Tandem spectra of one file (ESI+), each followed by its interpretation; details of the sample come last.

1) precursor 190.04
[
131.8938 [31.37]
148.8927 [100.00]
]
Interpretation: Likely inorganic or metal-containing ion. A better scan would help confirm this. It comes off at 801 s.

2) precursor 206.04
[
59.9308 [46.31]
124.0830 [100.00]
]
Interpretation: Likely inorganic or metal-containing ion. A better scan would help confirm this. It comes off at 801 s.

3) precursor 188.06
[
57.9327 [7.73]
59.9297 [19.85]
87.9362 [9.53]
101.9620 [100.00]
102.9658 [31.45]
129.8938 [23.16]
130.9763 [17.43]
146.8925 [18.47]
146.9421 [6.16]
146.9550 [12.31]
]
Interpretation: Likely inorganic or metal-containing ion. It comes off at 806 s.

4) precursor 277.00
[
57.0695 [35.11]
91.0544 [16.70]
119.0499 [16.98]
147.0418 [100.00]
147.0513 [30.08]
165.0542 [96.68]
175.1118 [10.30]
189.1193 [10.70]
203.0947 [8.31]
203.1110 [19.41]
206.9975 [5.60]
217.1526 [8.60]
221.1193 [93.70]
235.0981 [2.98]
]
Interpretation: Not annotated. It comes off at 810 s.

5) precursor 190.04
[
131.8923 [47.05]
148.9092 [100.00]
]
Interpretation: Likely inorganic or metal-containing ion. A better scan would help confirm this. It comes off at 811 s.

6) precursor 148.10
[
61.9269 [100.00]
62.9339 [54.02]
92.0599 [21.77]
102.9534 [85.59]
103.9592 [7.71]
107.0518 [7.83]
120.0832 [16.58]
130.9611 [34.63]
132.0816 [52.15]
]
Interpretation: Likely inorganic or metal-containing ion. It comes off at 814 s.

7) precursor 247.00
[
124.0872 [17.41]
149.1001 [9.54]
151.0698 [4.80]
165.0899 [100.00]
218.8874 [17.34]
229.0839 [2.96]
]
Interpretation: Likely inorganic or metal-containing ion. A better scan would help confirm this. It comes off at 816 s.

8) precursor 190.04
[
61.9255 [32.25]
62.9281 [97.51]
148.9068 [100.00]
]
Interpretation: Likely inorganic or metal-containing ion. A better scan would help confirm this. It comes off at 816 s.

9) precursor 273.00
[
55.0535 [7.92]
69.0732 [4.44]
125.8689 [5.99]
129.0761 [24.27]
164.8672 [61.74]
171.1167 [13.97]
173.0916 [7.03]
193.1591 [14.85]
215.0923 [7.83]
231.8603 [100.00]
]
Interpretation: Likely inorganic or metal-containing ion. A better scan would help confirm this. It comes off at 821 s.

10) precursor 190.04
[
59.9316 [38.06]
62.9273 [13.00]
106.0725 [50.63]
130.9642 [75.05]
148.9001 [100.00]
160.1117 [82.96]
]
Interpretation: Likely inorganic or metal-containing ion. A better scan would help confirm this. It comes off at 822 s.

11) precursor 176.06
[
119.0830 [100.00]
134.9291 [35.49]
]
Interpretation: Likely inorganic or metal-containing ion. A better scan would help confirm this. It comes off at 827 s.

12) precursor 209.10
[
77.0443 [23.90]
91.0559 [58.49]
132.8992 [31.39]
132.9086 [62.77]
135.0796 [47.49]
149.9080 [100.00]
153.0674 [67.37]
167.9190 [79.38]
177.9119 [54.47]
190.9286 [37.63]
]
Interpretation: Likely inorganic or metal-containing ion. A better scan would help confirm this. It comes off at 828 s.

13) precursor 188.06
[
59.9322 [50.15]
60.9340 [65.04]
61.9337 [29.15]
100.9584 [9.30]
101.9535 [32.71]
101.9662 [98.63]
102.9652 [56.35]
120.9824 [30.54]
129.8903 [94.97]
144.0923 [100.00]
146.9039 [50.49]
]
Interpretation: Likely inorganic or metal-containing ion. A better scan would help confirm this. It comes off at 829 s.

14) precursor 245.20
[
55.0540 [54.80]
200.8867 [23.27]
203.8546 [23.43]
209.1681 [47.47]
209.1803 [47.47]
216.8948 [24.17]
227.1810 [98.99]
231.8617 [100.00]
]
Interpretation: Likely inorganic or metal-containing ion. A better scan would help confirm this. It comes off at 831 s.

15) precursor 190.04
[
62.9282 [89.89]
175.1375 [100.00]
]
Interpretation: Likely inorganic or metal-containing ion. A better scan would help confirm this. It comes off at 832 s.

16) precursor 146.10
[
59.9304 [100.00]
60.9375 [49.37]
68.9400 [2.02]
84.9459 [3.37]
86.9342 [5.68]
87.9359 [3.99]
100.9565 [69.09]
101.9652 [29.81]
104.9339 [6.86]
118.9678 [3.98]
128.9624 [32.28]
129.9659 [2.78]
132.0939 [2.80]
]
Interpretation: Likely inorganic or metal-containing ion. It comes off at 835 s.

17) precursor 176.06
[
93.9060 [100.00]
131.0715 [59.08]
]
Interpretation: Likely inorganic or metal-containing ion. A better scan would help confirm this. It comes off at 839 s.

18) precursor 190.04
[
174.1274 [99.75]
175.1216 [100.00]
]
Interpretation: Likely inorganic or metal-containing ion. A better scan would help confirm this. It comes off at 842 s.

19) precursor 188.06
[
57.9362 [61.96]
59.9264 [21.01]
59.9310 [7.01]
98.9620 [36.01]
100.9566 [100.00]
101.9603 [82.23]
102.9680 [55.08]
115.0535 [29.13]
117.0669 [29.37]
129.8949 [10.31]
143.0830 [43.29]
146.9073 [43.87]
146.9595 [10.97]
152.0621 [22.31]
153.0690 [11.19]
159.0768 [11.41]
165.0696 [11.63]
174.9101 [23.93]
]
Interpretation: Likely inorganic or metal-containing ion. A better scan would help confirm this. It comes off at 850 s.

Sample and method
MS platform: ABI Sciex 5600 TripleTOF
Sample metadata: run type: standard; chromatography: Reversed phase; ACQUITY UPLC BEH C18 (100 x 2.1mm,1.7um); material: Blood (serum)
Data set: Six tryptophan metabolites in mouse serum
